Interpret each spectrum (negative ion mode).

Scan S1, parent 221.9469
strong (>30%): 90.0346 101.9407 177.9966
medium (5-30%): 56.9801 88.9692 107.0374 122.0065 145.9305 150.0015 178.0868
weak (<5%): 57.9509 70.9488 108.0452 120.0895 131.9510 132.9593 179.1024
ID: Reads as inorganic or metal-containing ion. This scan alone may not settle the call. Estimated probability 0.78. The spectrum may be mixed. It comes off at 9.0 min. Collision energy 35.

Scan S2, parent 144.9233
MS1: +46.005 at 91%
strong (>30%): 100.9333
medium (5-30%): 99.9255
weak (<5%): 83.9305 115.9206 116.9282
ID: Reads as inorganic or metal-containing ion. Estimated probability 0.80. It comes off at 9.0 min. Collision energy 35.

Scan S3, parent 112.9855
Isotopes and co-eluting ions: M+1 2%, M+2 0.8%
strong (>30%): 68.9955 [CF3- (loss of CO2)]
weak (<5%): 84.9903 112.9852 [C2F3O2- (precursor)]
ID: [M-H]- of C2HF3O2, probably Trifluoroacetic acid, O=C(O)C(F)(F)F. Likely class: Carboxylic acids and derivatives. Estimated probability 0.81. It comes off at 9.0 min. Collision energy 35.
Ranked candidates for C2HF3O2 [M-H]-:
- 81% Trifluoroacetic acid, O=C(O)C(F)(F)F
- 19% not listed

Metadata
Species: Homo sapiens
Acquired on: Thermo Fusion Tribrid Orbitrap
Material: colon biopsy
Treatment: before FMT-AID
Clinical group: ulcerative colitis
Run details: factor: Pre-FMT; sample source: Biopsy; chromatography: Reversed phase; ACQUITY UPLC CSH C18 (100 x 1 mm, 1.7 um)
Study: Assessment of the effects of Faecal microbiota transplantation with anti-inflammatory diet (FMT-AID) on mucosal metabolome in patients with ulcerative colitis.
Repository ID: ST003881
